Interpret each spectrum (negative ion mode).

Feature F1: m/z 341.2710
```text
74.0233(2.7%)
265.2531(3.0%)
283.2624(100.0%) C18H35O2- (loss of C2H2O2)
284.2680(8.8%)
```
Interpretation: Tentative composition C20H37O4-. This ion alone may not settle the call. Confidence 0.60.

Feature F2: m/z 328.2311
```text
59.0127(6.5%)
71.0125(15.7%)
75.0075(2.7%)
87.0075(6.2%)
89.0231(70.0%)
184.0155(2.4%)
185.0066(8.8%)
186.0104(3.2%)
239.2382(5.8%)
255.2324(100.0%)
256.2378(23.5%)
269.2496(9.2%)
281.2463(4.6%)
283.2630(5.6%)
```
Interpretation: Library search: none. No formula scored well. Small ions: 89.0231 C3H5O3-, 87.0075 C3H3O3-, 71.0125 C3H3O2-, 59.0127 C2H3O2-. Possible markers: 89.0231 (lactate).

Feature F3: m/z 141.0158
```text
59.0127(100.0%) C2H3O2- (loss of C2H3NaO2)
60.0162(2.9%)
97.0040(3.6%)
125.8726(2.4%)
```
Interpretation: Tentative composition C4H6NaO4-. This ion alone may not settle the call. Confidence 0.75.

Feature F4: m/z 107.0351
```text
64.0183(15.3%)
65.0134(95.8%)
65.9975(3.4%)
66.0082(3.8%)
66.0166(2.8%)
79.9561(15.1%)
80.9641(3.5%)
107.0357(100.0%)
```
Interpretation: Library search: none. Formula candidates: C4H3N4- 0.62. If right, neutral C4H4N4, [M-H]-. Small ions: 64.0183 C4H2N-.

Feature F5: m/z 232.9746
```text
59.0127(100.0%) C2H3O2-
188.9852(5.9%) C8H7Cl2O- (loss of CO2)
```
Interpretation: Ion C9H7Cl2O3-, likely [M-H]- of C9H8Cl2O3; structure open. Confidence 0.86.

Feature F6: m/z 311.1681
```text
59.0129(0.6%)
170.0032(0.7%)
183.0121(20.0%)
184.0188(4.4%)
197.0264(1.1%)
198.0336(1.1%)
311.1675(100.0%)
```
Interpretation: Ion C17H27O3S-, likely [M-H]- of C17H28O3S; structure open.

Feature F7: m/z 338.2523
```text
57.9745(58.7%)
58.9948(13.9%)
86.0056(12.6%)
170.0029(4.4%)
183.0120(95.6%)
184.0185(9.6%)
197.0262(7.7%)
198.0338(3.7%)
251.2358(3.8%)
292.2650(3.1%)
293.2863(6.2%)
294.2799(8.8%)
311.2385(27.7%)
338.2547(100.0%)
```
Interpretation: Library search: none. Formula candidates: C20H36NOS- 0.52. If right, neutral C20H37NOS, [M-H]-. Assuming C20H36NOS-: main product ions: 311.2385 C19H35OS-, 86.0056 C3H4NS-, 58.9948 C2H3S-, 57.9745 CNS-. Precursor loses HCN to 311.2385.

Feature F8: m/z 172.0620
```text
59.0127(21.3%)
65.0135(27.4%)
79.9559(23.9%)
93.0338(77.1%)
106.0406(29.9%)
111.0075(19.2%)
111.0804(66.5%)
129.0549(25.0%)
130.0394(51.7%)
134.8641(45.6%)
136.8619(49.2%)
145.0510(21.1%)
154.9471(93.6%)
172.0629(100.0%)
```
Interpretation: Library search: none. No formula scored well. Precursor loses HCN to 145.0510, HNCO to 129.0549. Small ions: 129.0549 C6H9O3-, 111.0075 C5H3O3-, 59.0127 C2H3O2-.

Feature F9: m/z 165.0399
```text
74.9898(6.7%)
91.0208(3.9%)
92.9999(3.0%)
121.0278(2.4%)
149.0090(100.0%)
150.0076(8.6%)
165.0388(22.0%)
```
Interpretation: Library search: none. Formula candidates: C6H13OS2- 0.43; C6H5N4O2- 0.12.

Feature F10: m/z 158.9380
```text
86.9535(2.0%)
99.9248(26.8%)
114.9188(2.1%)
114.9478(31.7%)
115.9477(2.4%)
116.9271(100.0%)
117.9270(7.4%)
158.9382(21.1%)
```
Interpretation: Likely inorganic or metal-containing ion. Confidence 0.80.

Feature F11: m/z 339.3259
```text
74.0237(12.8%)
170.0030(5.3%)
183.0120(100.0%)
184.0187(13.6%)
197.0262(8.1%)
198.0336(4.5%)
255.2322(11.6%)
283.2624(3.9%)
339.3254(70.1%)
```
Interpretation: Tentative composition C22H43O2-.

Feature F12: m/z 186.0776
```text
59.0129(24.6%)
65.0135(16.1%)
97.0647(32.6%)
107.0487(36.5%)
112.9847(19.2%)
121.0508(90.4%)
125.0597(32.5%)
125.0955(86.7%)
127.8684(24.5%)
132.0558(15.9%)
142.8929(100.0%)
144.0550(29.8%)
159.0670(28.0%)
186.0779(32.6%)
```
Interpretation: Ion C9H8N5-, likely [M-H]- of C9H9N5; structure open. Some main peaks are unassigned, so the spectrum may be mixed.

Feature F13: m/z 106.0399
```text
64.0183(10.3%) C4H2N- (loss of CH2N2)
65.0134(15.6%) C3HN2- (loss of C2H3N)
106.0404(100.0%) precursor
```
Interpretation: Ion C5H4N3-, likely [M-H]- of C5H5N3; structure open. A better scan would help confirm this. Confidence 0.81.

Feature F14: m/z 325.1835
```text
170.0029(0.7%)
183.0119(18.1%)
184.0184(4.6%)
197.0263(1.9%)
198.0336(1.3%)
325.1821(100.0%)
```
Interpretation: The ion is C18H29O3S-.

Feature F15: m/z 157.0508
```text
59.0129(10.1%)
65.0132(27.1%) C3HN2- (loss of C5H4N2)
89.0130(13.2%)
91.0291(14.7%) C5H3N2- (loss of C3H2N2)
97.9305(16.0%)
106.0402(9.3%)
112.9214(21.1%)
112.9537(19.1%)
114.9331(60.8%)
115.0284(33.2%)
116.0242(11.6%)
130.0393(76.2%) C7H4N3- (loss of HCN)
131.0347(20.1%)
157.0512(100.0%) precursor
```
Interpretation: Ion C8H5N4-, likely [M-H]- of C8H6N4; structure open. Confidence 0.83.

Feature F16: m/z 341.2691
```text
74.0238(2.1%)
75.0075(100.0%) C2H3O3-
83.0487(3.1%)
183.0128(2.4%)
184.0154(2.9%)
185.0069(9.7%)
283.2626(87.6%) C18H35O2- (loss of C2H2O2)
284.2686(8.4%)
```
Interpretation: Likely FAHFA 18:0/2:0, CCCCCCCCCCCCCCCCCC(=O)OCC(=O)O or a close isomer (C20H38O4, [M-H]-). Likely class: Fatty Acyls. Confidence 0.76.

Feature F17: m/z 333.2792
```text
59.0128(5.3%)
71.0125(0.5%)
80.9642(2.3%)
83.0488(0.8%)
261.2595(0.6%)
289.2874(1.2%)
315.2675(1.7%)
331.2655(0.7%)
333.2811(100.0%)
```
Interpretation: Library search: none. No formula scored well. Precursor loses H2O to 315.2675, CO2 to 289.2874. Small ions: 71.0125 C3H3O2-, 59.0128 C2H3O2-.

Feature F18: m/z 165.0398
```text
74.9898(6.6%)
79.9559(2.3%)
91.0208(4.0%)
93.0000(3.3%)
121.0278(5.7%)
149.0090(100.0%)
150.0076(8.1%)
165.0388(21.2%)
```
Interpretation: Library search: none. Formula candidates: C6H13OS2- 0.48; C6H5N4O2- 0.15.

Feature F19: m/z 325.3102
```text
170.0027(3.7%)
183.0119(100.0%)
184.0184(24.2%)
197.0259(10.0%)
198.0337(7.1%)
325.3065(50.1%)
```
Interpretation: Tentative composition C21H41O2-.

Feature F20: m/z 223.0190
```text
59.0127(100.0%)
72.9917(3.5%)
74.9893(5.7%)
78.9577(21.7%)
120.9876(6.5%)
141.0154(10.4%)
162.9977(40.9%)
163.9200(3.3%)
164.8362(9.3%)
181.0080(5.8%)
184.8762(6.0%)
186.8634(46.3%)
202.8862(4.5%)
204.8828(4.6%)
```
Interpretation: Probably not a sample metabolite as such: salt cluster ion, C6H9O6Na2-. Confidence 0.96.

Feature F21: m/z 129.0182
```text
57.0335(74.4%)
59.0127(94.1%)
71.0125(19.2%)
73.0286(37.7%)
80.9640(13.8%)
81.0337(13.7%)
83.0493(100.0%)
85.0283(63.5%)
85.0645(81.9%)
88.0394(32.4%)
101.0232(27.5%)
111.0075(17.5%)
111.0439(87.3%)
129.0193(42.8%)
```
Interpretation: The ion is C5H5O4-.

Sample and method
Source given for the study: Rattus norvegicus
Instrument: Thermo Q Exactive HF-X Orbitrap
Preparation in this study: Cells washed with PBS, quenched in methanol, extracted with methanol:water 4:1 by freeze-thaw, reconstituted in methanol:water 7:3. HSS T3 reversed-phase UPLC, Q Exactive HF-X, positive and negative ESI, full scan m/z 75-1000 with data-dependent MS2.
Method: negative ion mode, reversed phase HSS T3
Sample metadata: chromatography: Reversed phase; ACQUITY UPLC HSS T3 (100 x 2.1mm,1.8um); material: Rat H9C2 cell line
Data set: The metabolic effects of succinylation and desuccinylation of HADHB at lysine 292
